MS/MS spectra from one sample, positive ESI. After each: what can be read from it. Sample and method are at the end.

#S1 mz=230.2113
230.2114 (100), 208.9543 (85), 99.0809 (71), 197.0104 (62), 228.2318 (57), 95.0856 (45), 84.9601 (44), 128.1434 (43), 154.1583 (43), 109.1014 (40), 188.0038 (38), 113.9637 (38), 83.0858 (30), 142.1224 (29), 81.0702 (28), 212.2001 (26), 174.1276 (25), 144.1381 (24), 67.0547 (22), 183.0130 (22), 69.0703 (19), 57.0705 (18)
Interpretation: Ion formula C13H28NO2+; adduct and structure open. Observed at 26.1 min.

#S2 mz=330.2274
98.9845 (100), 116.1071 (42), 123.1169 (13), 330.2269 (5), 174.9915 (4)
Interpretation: Tentative composition C17H32NO5+. Some main peaks are unassigned, so the spectrum may be mixed. Observed at 26.2 min.

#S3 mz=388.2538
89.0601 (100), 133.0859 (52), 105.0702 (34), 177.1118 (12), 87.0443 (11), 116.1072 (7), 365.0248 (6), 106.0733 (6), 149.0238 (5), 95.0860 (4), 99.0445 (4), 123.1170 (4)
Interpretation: [M+NH4]+ of C16H34O9; probably Octaethylene glycol, OCCOCCOCCOCCOCCOCCOCCOCCO or a near isomer. Likely class: Organooxygen compounds. (p = 0.89). Observed at 26.2 min.
Possible structures for C16H34O9 [M+NH4]+ (probability): Octaethylene glycol, OCCOCCOCCOCCOCCOCCOCCOCCO, p=50% | something else, p=50%
Peaks: 177.1118: C8H17O4+ | 149.0238: C8H5O3+ | 133.0859: C6H13O3+ | 123.1170: C9H15+ | 105.0702: C8H9+ | 99.0445: C5H7O2+ | 95.0860: C7H11+ | 89.0601: C4H9O2+ | 87.0443: C4H7O2+

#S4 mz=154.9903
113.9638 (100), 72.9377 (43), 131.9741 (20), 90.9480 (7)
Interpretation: Likely inorganic or metal-containing ion. (p = 0.80). Observed at 26.2 min.

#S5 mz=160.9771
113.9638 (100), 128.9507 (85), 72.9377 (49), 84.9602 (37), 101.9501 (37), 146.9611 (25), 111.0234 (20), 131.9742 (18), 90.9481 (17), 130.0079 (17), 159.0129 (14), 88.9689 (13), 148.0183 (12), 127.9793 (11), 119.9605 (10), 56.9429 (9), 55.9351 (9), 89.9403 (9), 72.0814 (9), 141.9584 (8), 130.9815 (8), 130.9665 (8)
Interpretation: Likely inorganic or metal-containing ion. (p = 0.65). Observed at 26.3 min.

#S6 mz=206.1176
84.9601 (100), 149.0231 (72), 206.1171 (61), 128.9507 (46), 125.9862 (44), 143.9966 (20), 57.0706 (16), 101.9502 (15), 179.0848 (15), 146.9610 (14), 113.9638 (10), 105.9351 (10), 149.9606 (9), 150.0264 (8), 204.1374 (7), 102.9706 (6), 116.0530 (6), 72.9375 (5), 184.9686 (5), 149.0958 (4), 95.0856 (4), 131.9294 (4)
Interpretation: Tentative composition C12H16NO2+. May be an in-source fragment. Some main peaks are unassigned, so the spectrum may be mixed. Observed at 26.3 min.

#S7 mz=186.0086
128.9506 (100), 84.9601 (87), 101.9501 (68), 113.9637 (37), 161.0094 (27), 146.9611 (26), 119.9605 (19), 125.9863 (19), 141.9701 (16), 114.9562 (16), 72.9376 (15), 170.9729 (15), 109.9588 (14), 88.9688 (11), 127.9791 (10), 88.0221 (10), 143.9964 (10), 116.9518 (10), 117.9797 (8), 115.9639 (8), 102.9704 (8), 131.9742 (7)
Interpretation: Likely inorganic or metal-containing ion. (p = 0.80). Observed at 26.3 min.

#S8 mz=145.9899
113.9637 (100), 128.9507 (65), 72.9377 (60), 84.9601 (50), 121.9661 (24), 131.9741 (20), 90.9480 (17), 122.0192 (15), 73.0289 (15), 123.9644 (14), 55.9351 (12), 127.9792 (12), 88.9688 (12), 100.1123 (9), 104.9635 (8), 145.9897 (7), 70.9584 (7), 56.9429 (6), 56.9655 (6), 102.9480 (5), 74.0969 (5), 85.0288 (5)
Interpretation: Likely inorganic or metal-containing ion. (p = 0.80). Observed at 26.3 min.

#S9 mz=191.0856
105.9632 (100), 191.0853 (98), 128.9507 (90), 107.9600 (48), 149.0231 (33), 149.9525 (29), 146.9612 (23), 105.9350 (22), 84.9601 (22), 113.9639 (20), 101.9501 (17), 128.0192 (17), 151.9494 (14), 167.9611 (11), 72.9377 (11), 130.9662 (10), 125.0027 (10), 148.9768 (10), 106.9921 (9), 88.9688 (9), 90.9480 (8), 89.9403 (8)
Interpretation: Tentative composition C15H11+. May be an in-source fragment. Some main peaks are unassigned, so the spectrum may be mixed. Observed at 26.3 min.

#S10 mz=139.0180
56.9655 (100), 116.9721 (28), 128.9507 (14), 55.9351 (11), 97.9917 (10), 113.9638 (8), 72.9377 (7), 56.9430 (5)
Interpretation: Likely inorganic or metal-containing ion. (p = 0.80). Observed at 26.3 min.

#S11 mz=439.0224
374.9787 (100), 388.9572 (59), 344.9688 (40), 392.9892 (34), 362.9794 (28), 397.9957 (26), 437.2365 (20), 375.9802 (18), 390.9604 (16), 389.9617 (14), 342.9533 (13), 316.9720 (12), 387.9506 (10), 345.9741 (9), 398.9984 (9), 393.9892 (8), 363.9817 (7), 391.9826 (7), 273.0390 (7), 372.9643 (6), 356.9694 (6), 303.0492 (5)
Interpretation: Likely inorganic or metal-containing ion. (p = 0.80). Observed at 26.3 min.

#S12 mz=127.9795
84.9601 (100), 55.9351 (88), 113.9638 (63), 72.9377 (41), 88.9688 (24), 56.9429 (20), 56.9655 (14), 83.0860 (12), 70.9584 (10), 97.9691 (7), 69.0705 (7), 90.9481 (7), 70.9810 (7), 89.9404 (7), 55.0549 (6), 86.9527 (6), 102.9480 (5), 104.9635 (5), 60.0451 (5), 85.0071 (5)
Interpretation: Likely inorganic or metal-containing ion. (p = 0.80). Observed at 26.3 min.

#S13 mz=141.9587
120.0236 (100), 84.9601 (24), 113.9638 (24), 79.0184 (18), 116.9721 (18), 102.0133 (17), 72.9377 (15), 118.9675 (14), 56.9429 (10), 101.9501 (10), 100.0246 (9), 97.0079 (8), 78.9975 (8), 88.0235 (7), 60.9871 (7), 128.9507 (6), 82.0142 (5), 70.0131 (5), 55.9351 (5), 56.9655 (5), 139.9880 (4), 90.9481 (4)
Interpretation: Losses from the precursor: CO to 113.9638. No confident formula. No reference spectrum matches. Observed at 26.3 min.

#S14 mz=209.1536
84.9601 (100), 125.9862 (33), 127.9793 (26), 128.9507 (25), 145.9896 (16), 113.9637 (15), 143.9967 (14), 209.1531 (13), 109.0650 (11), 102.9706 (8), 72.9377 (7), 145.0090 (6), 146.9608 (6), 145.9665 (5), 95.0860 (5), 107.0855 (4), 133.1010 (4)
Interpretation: Tentative composition C13H21O2+. Some main peaks are unassigned, so the spectrum may be mixed. Observed at 26.3 min.

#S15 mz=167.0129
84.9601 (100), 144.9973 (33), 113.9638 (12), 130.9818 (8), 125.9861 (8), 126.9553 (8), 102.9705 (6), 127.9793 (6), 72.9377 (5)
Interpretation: Likely inorganic or metal-containing ion. (p = 0.80). Observed at 26.3 min.

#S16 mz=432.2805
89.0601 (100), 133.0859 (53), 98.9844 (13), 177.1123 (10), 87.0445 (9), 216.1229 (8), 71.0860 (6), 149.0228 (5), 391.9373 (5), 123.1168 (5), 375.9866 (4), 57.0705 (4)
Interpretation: [M+NH4]+ of C18H38O10, probably Nonaethylene glycol, OCCOCCOCCOCCOCCOCCOCCOCCOCCO. (p = 0.84). Observed at 26.3 min.
Possible structures for C18H38O10 [M+NH4]+ (probability): Nonaethylene glycol, OCCOCCOCCOCCOCCOCCOCCOCCOCCO, p=84% | something else, p=16%
Peaks: 216.1229: C10H18NO4+ | 177.1123: C8H17O4+ | 149.0228: C8H5O3+ | 133.0859: C6H13O3+ | 123.1168: C9H15+ | 89.0601: C4H9O2+ | 87.0445: C4H7O2+ | 71.0860: C5H11+ | 57.0705: C4H9+

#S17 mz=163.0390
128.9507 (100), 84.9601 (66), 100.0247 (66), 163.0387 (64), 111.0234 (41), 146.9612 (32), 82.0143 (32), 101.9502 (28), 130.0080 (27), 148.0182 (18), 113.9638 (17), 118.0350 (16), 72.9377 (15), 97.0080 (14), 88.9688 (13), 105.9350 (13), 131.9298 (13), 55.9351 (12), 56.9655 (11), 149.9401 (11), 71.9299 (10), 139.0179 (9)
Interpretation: Tentative composition C9H7O3+. May be an in-source fragment. Some main peaks are unassigned, so the spectrum may be mixed. Observed at 26.3 min.

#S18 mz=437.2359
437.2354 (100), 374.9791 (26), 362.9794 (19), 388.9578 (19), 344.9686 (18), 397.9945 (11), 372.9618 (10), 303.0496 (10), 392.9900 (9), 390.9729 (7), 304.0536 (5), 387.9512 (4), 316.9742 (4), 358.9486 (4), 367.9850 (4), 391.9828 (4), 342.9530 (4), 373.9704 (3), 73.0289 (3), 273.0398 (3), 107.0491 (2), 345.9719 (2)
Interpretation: Tentative composition C18H38NaO10+. This ion alone may not settle the call. Some main peaks are unassigned, so the spectrum may be mixed. Observed at 26.4 min.

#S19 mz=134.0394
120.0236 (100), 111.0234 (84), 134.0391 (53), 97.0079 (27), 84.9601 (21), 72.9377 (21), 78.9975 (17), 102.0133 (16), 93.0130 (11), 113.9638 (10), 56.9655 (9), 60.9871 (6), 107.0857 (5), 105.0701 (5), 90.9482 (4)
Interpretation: Losses from the precursor: CH4O to 102.0133. No confident formula. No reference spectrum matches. Observed at 26.4 min.

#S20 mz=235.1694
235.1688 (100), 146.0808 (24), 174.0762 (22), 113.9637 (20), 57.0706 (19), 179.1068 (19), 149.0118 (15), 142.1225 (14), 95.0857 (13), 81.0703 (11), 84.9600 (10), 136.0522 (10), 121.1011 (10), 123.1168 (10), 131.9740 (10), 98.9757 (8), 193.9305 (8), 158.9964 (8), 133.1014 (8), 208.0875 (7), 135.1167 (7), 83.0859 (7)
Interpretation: Ion C15H23O2+, likely [M+H]+ of C15H22O2; structure open. Observed at 26.4 min.

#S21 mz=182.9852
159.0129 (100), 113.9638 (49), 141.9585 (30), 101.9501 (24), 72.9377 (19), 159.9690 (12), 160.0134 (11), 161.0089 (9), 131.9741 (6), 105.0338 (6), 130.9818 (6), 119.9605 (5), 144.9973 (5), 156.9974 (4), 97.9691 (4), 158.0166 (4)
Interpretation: Likely inorganic or metal-containing ion. (p = 0.80). Observed at 26.5 min.

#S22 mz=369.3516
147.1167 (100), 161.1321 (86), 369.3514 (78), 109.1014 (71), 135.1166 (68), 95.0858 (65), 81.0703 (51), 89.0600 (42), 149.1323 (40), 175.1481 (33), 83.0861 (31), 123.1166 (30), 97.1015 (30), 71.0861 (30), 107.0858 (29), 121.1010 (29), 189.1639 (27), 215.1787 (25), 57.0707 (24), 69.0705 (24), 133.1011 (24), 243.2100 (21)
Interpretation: Tentatively Cholesterol, CC(C)CCCC(C)C1CCC2C3CC=C4CC(O)CCC4(C)C3CCC12C or a related isomer (C27H46O, [M+H-H2O]+). Likely class: Steroids and steroid derivatives. (p = 0.58). Observed at 26.5 min.
Possible structures for C27H46O [M+H-H2O]+ (probability): Cholesterol, CC(C)CCCC(C)C1CCC2C3CC=C4CC(O)CCC4(C)C3CCC12C, p=29% | something else, p=71%
Peaks: 369.3514: C27H45+ (precursor) | 215.1787: C16H23+ | 189.1639: C14H21+ | 175.1481: C13H19+ | 161.1321: C12H17+ | 149.1323: C11H17+ | 147.1167: C11H15+ | 135.1166: C10H15+ | 133.1011: C10H13+ | 123.1166: C9H15+ | 121.1010: C9H13+ | 109.1014: C8H13+ | 107.0858: C8H11+ | 97.1015: C7H13+ | 95.0858: C7H11+ | 83.0861: C6H11+ | 81.0703: C6H9+ | 71.0861: C5H11+ | 69.0705: C5H9+ | 57.0707: C4H9+

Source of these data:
Organism or sample type: Nelumbo nucifera
MS platform: Q Exactive
Study design: Lotus leaf (Nelumbinis Folium) was analysed by LC-MS/MS for a GNPS molecular networking workshop.
This injection: material: leaf; method: Q Exactive
Title: Workshop molecular network
Tags: Lotus leaf (Nelumbinis Folium), GNPS
Accession: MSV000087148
